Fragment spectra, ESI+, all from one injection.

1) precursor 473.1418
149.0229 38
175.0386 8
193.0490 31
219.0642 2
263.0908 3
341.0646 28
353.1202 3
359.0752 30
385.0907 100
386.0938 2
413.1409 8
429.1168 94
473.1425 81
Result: Tentatively O=C1OCCOCCOC(=O)c2cccc(c2)C(=O)OCCOCCOC(=O)c2cccc1c2 or a related isomer (C24H24O10, [M+H]+). Retention 11.2 min.
Candidates for C24H24O10 [M+H]+, with the chance of each: O=C1OCCOCCOC(=O)c2ccc(cc2)C(=O)OCCOCCOC(=O)c2ccc1cc2 (0.30); O=C1OCCOCCOC(=O)c2cccc(c2)C(=O)OCCOCCOC(=O)c2cccc1c2 (0.10); O=C1OCCOCCOC(=O)c2ccccc2C(=O)OCCOCCOC(=O)c2ccccc21 (0.05); something else (0.55)
Peak formulas, by exact mass: 473.1425 C24H25O10+ (precursor); 429.1168 C22H21O9+ (C2H4O lost); 385.0907 C20H17O8+ (C4H8O2 lost); 359.0752 C18H15O8+ (C6H10O2 lost); 341.0646 C18H13O7+ (C6H12O3 lost); 193.0490 C10H9O4+; 175.0386 C10H7O3+; 149.0229 C8H5O3+

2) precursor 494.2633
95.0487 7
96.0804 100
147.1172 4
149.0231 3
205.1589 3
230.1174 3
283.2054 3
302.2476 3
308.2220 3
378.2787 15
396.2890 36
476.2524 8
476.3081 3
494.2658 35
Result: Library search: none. Formula: undetermined. Precursor loses H3PO4 to 396.2890. Low-mass fragments fit 96.0804 C6H10N+, 95.0487 C6H7O+. Retention 12.1 min.

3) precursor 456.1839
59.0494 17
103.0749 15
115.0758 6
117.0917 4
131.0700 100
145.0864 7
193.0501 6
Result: C21H30NO10+; most likely C21H26O10 as [M+NH4]+. No structure assigned. Another ion of the same compound would help confirm this. Retention 11.4 min.
Peak formulas, by exact mass: 145.0864 C7H13O3+; 131.0700 C6H11O3+; 115.0758 C6H11O2+; 103.0749 C5H11O2+; 59.0494 C3H7O+

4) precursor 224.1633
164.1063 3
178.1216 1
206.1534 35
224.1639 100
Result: C13H22NO2+; most likely C13H21NO2 as [M+H]+. No structure assigned. Retention 12.1 min.
Peak formulas, by exact mass: 224.1639 C13H22NO2+ (precursor); 206.1534 C13H20NO+ (H2O lost); 164.1063 C10H14NO+ (C3H8O lost)

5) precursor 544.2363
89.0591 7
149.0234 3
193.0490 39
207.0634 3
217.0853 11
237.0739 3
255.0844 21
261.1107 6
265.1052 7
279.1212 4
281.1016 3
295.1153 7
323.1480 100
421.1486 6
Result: C25H38NO12+; most likely C25H34O12 as [M+NH4]+. No structure assigned. Retention 12.0 min.
Peak formulas, by exact mass: 323.1480 C17H23O6+; 279.1212 C15H19O5+; 265.1052 C14H17O5+; 261.1107 C15H17O4+; 255.0844 C12H15O6+; 217.0853 C13H13O3+; 193.0490 C10H9O4+; 89.0591 C4H9O2+

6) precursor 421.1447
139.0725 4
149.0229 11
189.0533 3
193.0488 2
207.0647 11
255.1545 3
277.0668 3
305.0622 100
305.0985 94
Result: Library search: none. Candidate ion formulas, none certain: C19H26NaO9+, score 0.72. If right, neutral C19H26O9, [M+Na]+. If C19H26NaO9+: fragment formulas: 305.0985 C14H18NaO6+, 305.0622 C13H14NaO7+, 207.0647 C11H11O4+, 149.0229 C8H5O3+, 139.0725 C6H12NaO2+. Retention 11.9 min.

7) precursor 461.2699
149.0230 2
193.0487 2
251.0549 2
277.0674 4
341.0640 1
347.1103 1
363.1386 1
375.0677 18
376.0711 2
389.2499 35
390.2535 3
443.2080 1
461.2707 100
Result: C21H42NaO9+; most likely C21H42O9 as [M+Na]+. No structure assigned. This scan alone may not settle the call. Retention 11.4 min.
Candidates for C21H42O9 [M+Na]+, with the chance of each: CCCCCCOCCOCCOCCOCCOCCOCCOCCC(=O)O (0.36); something else (0.64)
Peak formulas, by exact mass: 461.2707 C21H42NaO9+ (precursor); 389.2499 C18H38NaO7+ (C3H4O2 lost); 193.0487 C10H9O4+; 149.0230 C8H5O3+

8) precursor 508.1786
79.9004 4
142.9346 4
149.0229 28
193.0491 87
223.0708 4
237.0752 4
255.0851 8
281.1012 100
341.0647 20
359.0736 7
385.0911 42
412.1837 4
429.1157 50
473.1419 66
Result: Tentatively O=C(OCCO)c1ccc(C(=O)OCCOC(=O)c2ccc(C(=O)OCCOCCO)cc2)cc1 or a related isomer (C24H26O11, [M+NH4]+). Retention 11.2 min.
Candidates for C24H26O11 [M+NH4]+, with the chance of each: O=C(OCCO)c1ccc(C(=O)OCCOC(=O)c2ccc(C(=O)OCCOCCO)cc2)cc1 (0.14); something else (0.86)
Peak formulas, by exact mass: 473.1419 C24H25O10+ (H2O + NH3 lost); 429.1157 C22H21O9+ (C2H9NO2 lost); 359.0736 C18H15O8+ (C6H15NO3 lost); 281.1012 C14H17O6+; 255.0851 C12H15O6+; 237.0752 C12H13O5+; 193.0491 C10H9O4+; 149.0229 C8H5O3+

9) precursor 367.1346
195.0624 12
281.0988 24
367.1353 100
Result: Tentatively CC1CC(=O)OC(C)CC(=O)OC(C)CC(=O)OC(C)CC(=O)O1 (C16H24O8, [M+Na]+). Retention 12.2 min.
Candidates for C16H24O8 [M+Na]+, with the chance of each: CC1CC(=O)OC(C)CC(=O)OC(C)CC(=O)OC(C)CC(=O)O1 (0.70); something else (0.30)
Peak formulas, by exact mass: 367.1353 C16H24NaO8+ (precursor); 281.0988 C12H18NaO6+ (C4H6O2 lost); 195.0624 C8H12NaO4+ (C8H12O4 lost)

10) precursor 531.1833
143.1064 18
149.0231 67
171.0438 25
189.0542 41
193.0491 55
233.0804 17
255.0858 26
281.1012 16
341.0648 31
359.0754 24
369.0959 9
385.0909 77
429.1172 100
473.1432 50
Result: Tentative composition C27H31O11+. Retention 12.2 min.
Peak formulas, by exact mass: 473.1432 C24H25O10+ (C3H6O lost); 429.1172 C22H21O9+ (C5H10O2 lost); 385.0909 C20H17O8+ (C7H14O3 lost); 369.0959 C20H17O7+ (C7H14O4 lost); 359.0754 C18H15O8+ (C9H16O3 lost); 341.0648 C18H13O7+ (C9H18O4 lost); 281.1012 C14H17O6+; 255.0858 C12H15O6+; 233.0804 C13H13O4+; 193.0491 C10H9O4+; 189.0542 C11H9O3+; 171.0438 C11H7O2+; 149.0231 C8H5O3+; 143.1064 C8H15O2+

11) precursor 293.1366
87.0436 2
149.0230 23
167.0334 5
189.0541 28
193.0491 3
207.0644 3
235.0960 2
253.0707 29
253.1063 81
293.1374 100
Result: Tentative composition C16H21O5+. Retention 12.4 min.
Peak formulas, by exact mass: 293.1374 C16H21O5+ (precursor); 253.1063 C13H17O5+ (C3H4 lost); 207.0644 C11H11O4+ (C5H10O lost); 189.0541 C11H9O3+ (C5H12O2 lost); 167.0334 C8H7O4+ (C8H14O lost); 149.0230 C8H5O3+ (C8H16O2 lost)

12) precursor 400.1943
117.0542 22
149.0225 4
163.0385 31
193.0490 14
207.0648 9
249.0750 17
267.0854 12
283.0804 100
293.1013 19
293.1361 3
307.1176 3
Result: C19H30NO8+; most likely C19H26O8 as [M+NH4]+. No structure assigned. Retention 12.5 min.
Peak formulas, by exact mass: 283.0804 C13H15O7+ (C6H15NO lost); 267.0854 C13H15O6+ (C6H15NO2 lost); 207.0648 C11H11O4+ (C8H19NO4 lost); 193.0490 C10H9O4+; 163.0385 C9H7O3+; 149.0225 C8H5O3+; 117.0542 C5H9O3+

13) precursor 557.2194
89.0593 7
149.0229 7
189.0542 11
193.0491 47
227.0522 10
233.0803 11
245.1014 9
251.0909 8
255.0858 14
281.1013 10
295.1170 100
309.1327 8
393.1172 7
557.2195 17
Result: Tentative composition C26H37O13+. Another ion of the same compound would help confirm this. Retention 11.5 min.
Peak formulas, by exact mass: 557.2195 C26H37O13+ (precursor); 393.1172 C19H21O9+ (C7H16O4 lost); 309.1327 C16H21O6+; 295.1170 C15H19O6+; 281.1013 C14H17O6+; 255.0858 C12H15O6+; 251.0909 C13H15O5+; 245.1014 C11H17O6+; 233.0803 C13H13O4+; 193.0491 C10H9O4+; 189.0542 C11H9O3+; 149.0229 C8H5O3+; 89.0593 C4H9O2+

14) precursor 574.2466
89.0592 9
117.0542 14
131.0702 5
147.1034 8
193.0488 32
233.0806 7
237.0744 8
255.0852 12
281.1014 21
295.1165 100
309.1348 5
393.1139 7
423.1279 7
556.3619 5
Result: C26H40NO13+; most likely C26H36O13 as [M+NH4]+. No structure assigned. Retention 11.4 min.
Peak formulas, by exact mass: 295.1165 C15H19O6+; 281.1014 C14H17O6+; 255.0852 C12H15O6+; 237.0744 C12H13O5+; 233.0806 C13H13O4+; 193.0488 C10H9O4+; 131.0702 C6H11O3+; 117.0542 C5H9O3+; 89.0592 C4H9O2+

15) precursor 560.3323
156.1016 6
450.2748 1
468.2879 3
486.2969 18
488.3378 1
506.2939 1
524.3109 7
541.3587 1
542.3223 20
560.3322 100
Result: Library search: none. Candidate ion formulas, none certain: C33H47NNaO5+, score 0.12. Precursor loses H2O to 542.3223. Low-mass fragments fit 156.1016 C8H14NO2+. Retention 11.2 min.

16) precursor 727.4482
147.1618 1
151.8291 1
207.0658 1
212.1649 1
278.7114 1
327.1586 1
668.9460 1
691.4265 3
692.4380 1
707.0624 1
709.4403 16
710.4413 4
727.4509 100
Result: C41H63N2O9+; most likely C41H62N2O9 as [M+H]+. No structure assigned. Retention 11.8 min.
Peak formulas, by exact mass: 727.4509 C41H63N2O9+ (precursor); 709.4403 C41H61N2O8+ (H2O lost); 327.1586 C20H23O4+

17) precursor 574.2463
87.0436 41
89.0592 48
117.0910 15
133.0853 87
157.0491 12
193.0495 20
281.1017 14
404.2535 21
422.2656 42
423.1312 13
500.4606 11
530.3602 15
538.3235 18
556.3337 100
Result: C26H40NO13+; most likely C26H36O13 as [M+NH4]+. No structure assigned. Another ion of the same compound would help confirm this. Retention 12.0 min.
Peak formulas, by exact mass: 422.2656 C24H38O6+•; 404.2535 C24H36O5+•; 281.1017 C14H17O6+; 193.0495 C10H9O4+; 157.0491 C7H9O4+; 133.0853 C6H13O3+; 117.0910 C6H13O2+; 89.0592 C4H9O2+; 87.0436 C4H7O2+

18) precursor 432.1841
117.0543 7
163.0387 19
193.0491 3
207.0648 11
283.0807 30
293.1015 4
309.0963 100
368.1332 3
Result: C19H30NO10+; most likely C19H26O10 as [M+NH4]+. No structure assigned. Much of the strong signal is not assigned to this ion. Retention 12.4 min.

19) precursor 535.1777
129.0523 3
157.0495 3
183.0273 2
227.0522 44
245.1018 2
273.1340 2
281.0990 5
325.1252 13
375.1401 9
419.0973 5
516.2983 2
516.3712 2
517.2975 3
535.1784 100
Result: Tentative composition C24H32NaO12+. Retention 11.3 min.
Peak formulas, by exact mass: 535.1784 C24H32NaO12+ (precursor); 375.1401 C18H24NaO7+ (C6H8O5 lost); 325.1252 C14H22NaO7+; 281.0990 C12H18NaO6+; 245.1018 C11H17O6+; 227.0522 C8H12NaO6+; 183.0273 C8H7O5+; 157.0495 C7H9O4+; 129.0523 C4H10NaO3+

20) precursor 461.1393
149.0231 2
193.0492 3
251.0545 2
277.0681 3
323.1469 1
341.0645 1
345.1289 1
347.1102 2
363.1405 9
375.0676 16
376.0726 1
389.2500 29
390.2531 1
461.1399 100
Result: C21H26NaO10+; most likely C21H26O10 as [M+Na]+. No structure assigned. Retention 11.4 min.

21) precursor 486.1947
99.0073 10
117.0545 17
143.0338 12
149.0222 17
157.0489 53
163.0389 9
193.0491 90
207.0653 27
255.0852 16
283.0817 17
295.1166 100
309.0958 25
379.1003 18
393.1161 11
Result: C22H32NO11+; most likely C22H28O11 as [M+NH4]+. No structure assigned. Retention 11.6 min.
Peak formulas, by exact mass: 393.1161 C19H21O9+ (C3H11NO2 lost); 309.0958 C15H17O7+ (C7H15NO4 lost); 295.1166 C15H19O6+ (C7H13NO5 lost); 255.0852 C12H15O6+; 207.0653 C11H11O4+; 193.0491 C10H9O4+; 163.0389 C9H7O3+; 157.0489 C7H9O4+; 149.0222 C8H5O3+; 143.0338 C6H7O4+; 117.0545 C5H9O3+; 99.0073 C4H3O3+

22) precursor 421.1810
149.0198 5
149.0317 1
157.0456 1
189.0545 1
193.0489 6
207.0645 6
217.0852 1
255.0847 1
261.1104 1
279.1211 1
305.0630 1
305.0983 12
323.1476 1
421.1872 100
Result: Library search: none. Candidate ion formulas, none certain: C20H30NaO8+, score 0.67. If right, neutral C20H30O8, [M+Na]+. If C20H30NaO8+: peaks explained: 323.1476 C17H23O6+, 305.0983 C14H18NaO6+, 305.0630 C13H14NaO7+, 279.1211 C15H19O5+, 261.1104 C15H17O4+, 255.0847 C12H15O6+, 217.0852 C13H13O3+, 207.0645 C11H11O4+, 193.0489 C10H9O4+, 189.0545 C11H9O3+, 157.0456 C5H10NaO4+, 149.0198 C6H6NaO3+. Retention 11.7 min.

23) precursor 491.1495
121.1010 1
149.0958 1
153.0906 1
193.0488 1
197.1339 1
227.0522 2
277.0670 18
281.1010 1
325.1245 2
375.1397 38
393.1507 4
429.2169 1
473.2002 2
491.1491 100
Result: C22H28NaO11+; most likely C22H28O11 as [M+Na]+. No structure assigned. Retention 11.8 min.
Peak formulas, by exact mass: 491.1491 C22H28NaO11+ (precursor); 393.1507 C18H26NaO8+ (C4H2O3 lost); 375.1397 C18H24NaO7+ (C4H4O4 lost); 325.1245 C14H22NaO7+ (C8H6O4 lost); 277.0670 C12H14NaO6+; 227.0522 C8H12NaO6+

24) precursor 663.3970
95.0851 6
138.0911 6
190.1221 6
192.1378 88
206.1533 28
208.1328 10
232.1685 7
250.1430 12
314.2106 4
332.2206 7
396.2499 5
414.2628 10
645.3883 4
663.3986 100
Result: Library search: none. Candidate ion formulas, none certain: C39H55N2O7+, score 0.67. If right, neutral C39H54N2O7, [M+H]+. If C39H55N2O7+: fragment formulas: 645.3883 C39H53N2O6+, 414.2628 C25H36NO4+, 332.2206 C20H30NO3+, 314.2106 C20H28NO2+, 250.1430 C14H20NO3+, 232.1685 C15H22NO+, 208.1328 C12H18NO2+, 206.1533 C13H20NO+, 192.1378 C12H18NO+, 190.1221 C12H16NO+, 138.0911 C8H12NO+, 95.0851 C7H11+. Retention 12.3 min.

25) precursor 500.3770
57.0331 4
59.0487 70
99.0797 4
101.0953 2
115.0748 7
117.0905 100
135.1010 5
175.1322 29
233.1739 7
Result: Likely PPG (8), CC(O)COC(C)COC(C)COC(C)COC(C)COC(C)COC(C)COC(C)CO (C24H50O9, [M+NH4]+). Retention 12.4 min.
Candidates for C24H50O9 [M+NH4]+, with the chance of each: PPG (8), CC(O)COC(C)COC(C)COC(C)COC(C)COC(C)COC(C)COC(C)CO (0.72); CC(O)COC(C)COC(C)COC(C)COCC(C)OCC(C)OCC(C)OCC(C)O (0.06); something else (0.22)
Peak formulas, by exact mass: 233.1739 C12H25O4+; 175.1322 C9H19O3+; 135.1010 C6H15O3+; 117.0905 C6H13O2+; 115.0748 C6H11O2+; 99.0797 C6H11O+; 59.0487 C3H7O+

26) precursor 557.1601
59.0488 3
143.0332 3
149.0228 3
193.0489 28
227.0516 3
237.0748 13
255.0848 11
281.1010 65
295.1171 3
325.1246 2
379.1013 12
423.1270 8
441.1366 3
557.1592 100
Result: Tentative composition C26H30NaO12+. Retention 11.3 min.
Candidates for C26H30O12 [M+Na]+, with the chance of each: O=C(OCCOCCO)c1ccc(C(=O)OCCOC(=O)c2ccc(C(=O)OCCOCCO)cc2)cc1 (in silico) (0.09); O=C(OCCO)c1ccc(C(=O)OCCOCCOC(=O)c2ccc(C(=O)OCCOCCO)cc2)cc1 (in silico) (0.07); something else (0.84)
Peak formulas, by exact mass: 557.1592 C26H30NaO12+ (precursor); 423.1270 C20H23O10+ (C6H7NaO2 lost); 379.1013 C18H19O9+ (C8H11NaO3 lost); 281.1010 C14H17O6+; 255.0848 C12H15O6+; 237.0748 C12H13O5+; 227.0516 C8H12NaO6+; 193.0489 C10H9O4+; 149.0228 C8H5O3+; 143.0332 C6H7O4+; 59.0488 C3H7O+

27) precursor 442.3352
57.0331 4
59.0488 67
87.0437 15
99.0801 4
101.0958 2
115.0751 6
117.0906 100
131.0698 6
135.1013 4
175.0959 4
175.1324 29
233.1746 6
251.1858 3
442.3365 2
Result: Likely PPG (7), CC(O)COC(C)COC(C)COC(C)COC(C)COC(C)COC(C)CO (C21H44O8, [M+NH4]+). Retention 11.0 min.
Candidates for C21H44O8 [M+NH4]+, with the chance of each: PPG (7), CC(O)COC(C)COC(C)COC(C)COC(C)COC(C)COC(C)CO (0.85); CC(O)COCC(C)OCC(C)OCC(C)OCC(C)OCC(C)OCC(C)O (0.03); something else (0.12)
Peak formulas, by exact mass: 442.3365 C21H48NO8+ (precursor); 233.1746 C12H25O4+; 175.1324 C9H19O3+; 175.0959 C8H15O4+; 131.0698 C6H11O3+; 117.0906 C6H13O2+; 115.0751 C6H11O2+; 99.0801 C6H11O+; 87.0437 C4H7O2+; 59.0488 C3H7O+; 57.0331 C3H5O+

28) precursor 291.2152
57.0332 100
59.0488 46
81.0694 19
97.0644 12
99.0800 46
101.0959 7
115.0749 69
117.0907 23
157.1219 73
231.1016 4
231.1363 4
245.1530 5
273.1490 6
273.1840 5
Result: Tentatively C=CCOCC(C)OCC(C)OCC(C)OCC(C)O or a related isomer (C15H30O5, [M+H]+). Retention 11.1 min.
Candidates for C15H30O5 [M+H]+, with the chance of each: C=CCOCC(C)OCC(C)OCC(C)OCC(C)O (0.40); 2-[2-[2-(2-prop-2-enoxypropoxy)propoxy]propoxy]propan-1-ol, C=CCOC(C)COC(C)COC(C)COC(C)CO (0.18); something else (0.42)
Peak formulas, by exact mass: 157.1219 C9H17O2+ (C6H14O3 lost); 117.0907 C6H13O2+ (C9H18O3 lost); 115.0749 C6H11O2+ (C9H20O3 lost); 101.0959 C6H13O+ (C9H18O4 lost); 99.0800 C6H11O+ (C9H20O4 lost); 97.0644 C6H9O+ (C9H22O4 lost); 81.0694 C6H9+; 59.0488 C3H7O+; 57.0332 C3H5O+

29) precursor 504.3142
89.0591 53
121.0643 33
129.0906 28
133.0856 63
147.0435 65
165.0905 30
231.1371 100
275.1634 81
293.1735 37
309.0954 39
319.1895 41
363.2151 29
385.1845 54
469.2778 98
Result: C25H46NO9+; most likely C25H42O9 as [M+NH4]+. No structure assigned. Retention 12.3 min.
Peak formulas, by exact mass: 469.2778 C25H41O8+ (H2O + NH3 lost); 275.1634 C17H23O3+; 231.1371 C15H19O2+; 165.0905 C10H13O2+; 147.0435 C9H7O2+; 133.0856 C6H13O3+; 129.0906 C7H13O2+; 121.0643 C8H9O+; 89.0591 C4H9O2+

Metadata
Source given for the study: environmental samples
MS platform: LTQ Orbitrap Elite
Sample: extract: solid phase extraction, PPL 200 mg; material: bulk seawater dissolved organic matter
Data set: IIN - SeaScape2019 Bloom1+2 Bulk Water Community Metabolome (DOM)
